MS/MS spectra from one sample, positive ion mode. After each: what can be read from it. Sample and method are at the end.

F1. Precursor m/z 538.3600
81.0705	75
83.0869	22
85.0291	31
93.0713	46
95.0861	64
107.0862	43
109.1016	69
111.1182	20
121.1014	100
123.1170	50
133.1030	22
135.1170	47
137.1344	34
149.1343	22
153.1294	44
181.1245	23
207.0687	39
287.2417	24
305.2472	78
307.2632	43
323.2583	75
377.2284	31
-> Fragments with one fitting formula: 123.1170 C9H15+, 121.1014 C9H13+, 109.1016 C8H13+, 95.0861 C7H11+, 81.0705 C6H9+. RT = 3.2 min

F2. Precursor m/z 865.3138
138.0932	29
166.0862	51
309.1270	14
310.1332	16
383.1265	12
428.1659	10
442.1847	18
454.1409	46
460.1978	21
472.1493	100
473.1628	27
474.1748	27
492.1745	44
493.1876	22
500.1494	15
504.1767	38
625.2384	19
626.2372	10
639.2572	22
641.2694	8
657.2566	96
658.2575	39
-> Not annotated. RT = 3.3 min

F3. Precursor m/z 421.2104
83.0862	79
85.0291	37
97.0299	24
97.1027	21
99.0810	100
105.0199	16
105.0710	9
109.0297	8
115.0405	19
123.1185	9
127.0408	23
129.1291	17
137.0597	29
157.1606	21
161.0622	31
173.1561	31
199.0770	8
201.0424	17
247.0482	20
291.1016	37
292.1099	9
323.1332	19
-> Ion formula probably C23H30N2NaO4+. (p = 0.56). RT = 3.4 min.
Ranked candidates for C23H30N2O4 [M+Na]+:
0.30 Pholcodine, CN1CCC23c4c5ccc(OCCN6CCOCC6)c4OC2C(O)C=CC3C1C5
0.70 something else

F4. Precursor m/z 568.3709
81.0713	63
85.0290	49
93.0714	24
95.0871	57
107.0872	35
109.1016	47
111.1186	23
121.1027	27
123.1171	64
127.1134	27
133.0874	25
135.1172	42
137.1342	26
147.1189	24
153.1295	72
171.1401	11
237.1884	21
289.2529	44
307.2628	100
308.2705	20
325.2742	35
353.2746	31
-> Ion formula probably C27H54NO11+. The call may need more than this one scan. RT = 3.5 min

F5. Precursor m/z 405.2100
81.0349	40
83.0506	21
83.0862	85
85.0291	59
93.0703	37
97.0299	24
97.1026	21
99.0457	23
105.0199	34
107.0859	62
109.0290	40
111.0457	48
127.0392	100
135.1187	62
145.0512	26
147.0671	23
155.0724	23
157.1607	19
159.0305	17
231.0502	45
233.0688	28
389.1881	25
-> C19H33O9+; most likely C19H32O9 as [M+H]+. No structure assigned. RT = 3.5 min

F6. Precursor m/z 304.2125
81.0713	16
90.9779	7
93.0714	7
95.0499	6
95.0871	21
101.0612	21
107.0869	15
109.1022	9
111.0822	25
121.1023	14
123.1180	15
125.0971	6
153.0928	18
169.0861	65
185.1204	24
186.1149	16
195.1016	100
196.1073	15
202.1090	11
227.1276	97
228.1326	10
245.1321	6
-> Ion formula probably C15H30NO5+. Some main peaks are unassigned, so the spectrum may be mixed. RT = 3.8 min

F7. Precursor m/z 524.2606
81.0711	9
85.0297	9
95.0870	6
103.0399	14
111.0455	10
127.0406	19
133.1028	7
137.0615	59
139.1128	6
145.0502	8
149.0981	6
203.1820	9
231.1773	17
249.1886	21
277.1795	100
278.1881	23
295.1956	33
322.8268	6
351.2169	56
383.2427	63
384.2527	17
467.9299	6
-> Mass differences fit C2H8NO4P to 383.2427. Fragments with one fitting formula: 139.1128 C9H15O+, 103.0399 C4H7O3+. RT = 3.9 min

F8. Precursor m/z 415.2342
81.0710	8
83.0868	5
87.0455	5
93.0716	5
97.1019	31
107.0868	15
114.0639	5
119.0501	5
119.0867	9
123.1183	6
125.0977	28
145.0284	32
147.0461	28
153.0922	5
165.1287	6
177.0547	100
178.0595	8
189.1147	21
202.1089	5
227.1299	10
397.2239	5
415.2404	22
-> Ion formula probably C22H31N4O4+. (p = 0.70). RT = 4.1 min

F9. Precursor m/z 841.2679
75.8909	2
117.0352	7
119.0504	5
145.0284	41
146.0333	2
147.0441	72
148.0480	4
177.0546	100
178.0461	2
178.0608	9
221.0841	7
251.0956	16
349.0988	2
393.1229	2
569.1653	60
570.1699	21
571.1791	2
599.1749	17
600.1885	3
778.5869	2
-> C41H46KN4O13+; most likely C41H46N4O13 as [M+K]+. No structure assigned. Another ion of the same compound would help confirm this. (p = 0.75). RT = 4.1 min

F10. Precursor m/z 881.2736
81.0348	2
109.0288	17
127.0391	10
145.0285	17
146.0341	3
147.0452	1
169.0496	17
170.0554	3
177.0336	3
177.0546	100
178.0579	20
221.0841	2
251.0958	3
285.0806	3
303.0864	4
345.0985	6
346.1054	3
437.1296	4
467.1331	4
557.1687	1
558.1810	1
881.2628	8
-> Tentatively COc1cc(C=CC(=O)OC2C(O)C(COC(=O)C=Cc3ccc(OC4OC(CO)C(O)C(O)C4O)c(OC)c3)OC2(CO)OC2OC(COC(C)=O)C(O)C(O)C2O)ccc1O or a related isomer (C40H50O23, [M+H-H2O]+). (p = 0.50). RT = 4.2 min

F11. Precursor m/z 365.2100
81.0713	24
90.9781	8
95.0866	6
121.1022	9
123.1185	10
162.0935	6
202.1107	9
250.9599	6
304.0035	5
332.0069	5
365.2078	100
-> Fragments with one fitting formula: 121.1022 C9H13+, 95.0866 C7H11+. RT = 4.6 min

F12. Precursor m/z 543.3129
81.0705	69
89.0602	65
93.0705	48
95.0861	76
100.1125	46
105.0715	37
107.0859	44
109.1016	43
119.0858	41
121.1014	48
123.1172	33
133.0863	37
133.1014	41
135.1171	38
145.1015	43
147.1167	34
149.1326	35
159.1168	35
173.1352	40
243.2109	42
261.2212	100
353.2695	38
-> Fragments with one fitting formula: 121.1014 C9H13+, 95.0861 C7H11+, 93.0705 C7H9+, 89.0602 C4H9O2+, 81.0705 C6H9+. Possible markers: 89.0602 (polyethylene glycol unit). Formula candidates: C23H47N2O12+ (91% of fragment height). RT = 5.3 min

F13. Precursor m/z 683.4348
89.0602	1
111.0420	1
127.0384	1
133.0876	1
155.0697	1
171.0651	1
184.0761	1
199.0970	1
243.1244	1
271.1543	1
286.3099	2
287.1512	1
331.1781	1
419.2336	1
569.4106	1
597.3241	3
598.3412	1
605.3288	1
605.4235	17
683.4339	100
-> Ion formula probably C35H64NaO11+. Another ion of the same compound would help confirm this. RT = 5.4 min

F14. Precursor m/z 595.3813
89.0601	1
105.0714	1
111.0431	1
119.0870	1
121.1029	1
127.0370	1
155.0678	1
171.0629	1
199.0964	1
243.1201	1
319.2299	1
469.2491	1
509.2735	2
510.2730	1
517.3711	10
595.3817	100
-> The ion is C31H56NaO9+. Another ion of the same compound would help confirm this. RT = 5.4 min

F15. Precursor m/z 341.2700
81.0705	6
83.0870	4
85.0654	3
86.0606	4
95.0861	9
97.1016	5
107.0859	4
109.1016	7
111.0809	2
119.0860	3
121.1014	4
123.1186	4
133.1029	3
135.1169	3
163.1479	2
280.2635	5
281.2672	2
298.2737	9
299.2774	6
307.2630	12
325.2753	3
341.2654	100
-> Fragments with one fitting formula: 109.1016 C8H13+, 97.1016 C7H13+, 95.0861 C7H11+, 86.0606 C4H8NO+, 81.0705 C6H9+. RT = 5.6 min

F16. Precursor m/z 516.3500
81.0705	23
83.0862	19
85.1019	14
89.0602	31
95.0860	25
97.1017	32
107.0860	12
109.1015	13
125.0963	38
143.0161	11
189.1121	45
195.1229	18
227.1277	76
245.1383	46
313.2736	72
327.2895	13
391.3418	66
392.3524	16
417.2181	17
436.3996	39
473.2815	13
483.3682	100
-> Fragments with one fitting formula: 97.1017 C7H13+, 95.0860 C7H11+, 89.0602 C4H9O2+, 83.0862 C6H11+, 81.0705 C6H9+. Possible markers: 89.0602 (polyethylene glycol unit). RT = 5.9 min

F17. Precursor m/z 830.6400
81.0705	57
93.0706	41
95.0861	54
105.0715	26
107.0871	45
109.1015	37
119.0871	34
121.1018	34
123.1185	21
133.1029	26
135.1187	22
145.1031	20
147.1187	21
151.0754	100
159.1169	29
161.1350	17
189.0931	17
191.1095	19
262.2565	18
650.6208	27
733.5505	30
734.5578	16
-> Fragments with one fitting formula: 121.1018 C9H13+, 109.1015 C8H13+, 95.0861 C7H11+, 93.0706 C7H9+, 81.0705 C6H9+. RT = 6.6 min

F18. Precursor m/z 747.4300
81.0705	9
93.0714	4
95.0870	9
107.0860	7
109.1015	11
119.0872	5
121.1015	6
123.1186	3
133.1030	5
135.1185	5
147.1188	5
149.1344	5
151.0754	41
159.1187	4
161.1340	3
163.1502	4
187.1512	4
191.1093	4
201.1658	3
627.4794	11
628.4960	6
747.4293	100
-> Fragment formulas: 151.0754 C9H11O2+, 109.1015 C8H13+, 81.0705 C6H9+. Ion formula probably C41H63O12+. (p = 0.82). RT = 6.6 min

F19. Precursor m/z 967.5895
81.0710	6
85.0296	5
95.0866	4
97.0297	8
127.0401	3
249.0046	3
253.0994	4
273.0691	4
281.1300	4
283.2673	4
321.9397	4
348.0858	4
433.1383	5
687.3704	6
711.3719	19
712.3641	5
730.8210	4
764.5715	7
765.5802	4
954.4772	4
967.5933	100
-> Fragments with one fitting formula: 127.0401 C6H7O3+, 95.0866 C7H11+. RT = 6.8 min

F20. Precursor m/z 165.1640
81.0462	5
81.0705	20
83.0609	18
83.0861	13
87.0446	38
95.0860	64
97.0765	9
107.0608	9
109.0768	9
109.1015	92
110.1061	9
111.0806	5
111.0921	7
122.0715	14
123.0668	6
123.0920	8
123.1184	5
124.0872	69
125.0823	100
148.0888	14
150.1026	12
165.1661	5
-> Mass differences fit C4H8 to 109.1015. Main product ions: 109.1015 C8H13+, 95.0860 C7H11+, 83.0861 C6H11+, 81.0705 C6H9+. The ion is C12H21+. Some main peaks are unassigned, so the spectrum may be mixed. RT = 6.9 min

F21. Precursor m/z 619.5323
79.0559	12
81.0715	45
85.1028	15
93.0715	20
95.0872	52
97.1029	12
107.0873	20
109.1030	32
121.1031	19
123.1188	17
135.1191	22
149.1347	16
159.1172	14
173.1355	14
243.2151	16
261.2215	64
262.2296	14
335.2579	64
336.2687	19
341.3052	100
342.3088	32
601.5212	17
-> Mass differences fit H2O to 601.5212. Ion formula probably C39H71O5+. This scan alone may not settle the call. Some main peaks are unassigned, so the spectrum may be mixed. RT = 6.9 min

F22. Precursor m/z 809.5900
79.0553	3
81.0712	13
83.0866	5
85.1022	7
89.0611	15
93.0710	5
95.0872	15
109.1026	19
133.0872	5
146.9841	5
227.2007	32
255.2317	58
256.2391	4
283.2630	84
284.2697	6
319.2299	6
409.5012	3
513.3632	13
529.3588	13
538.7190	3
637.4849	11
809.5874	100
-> Fragments with one fitting formula: 85.1022 C6H13+, 83.0866 C6H11+. RT = 7.5 min

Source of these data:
Organism or sample type: Zea mays
Mass spectrometer: Q-Exactive
Health: infected
Method: Q-Exactive LC-MS/MS
Data set: 3D-Maize I
Keywords: Maize, Metabolomics, LC-MS/MS
MassIVE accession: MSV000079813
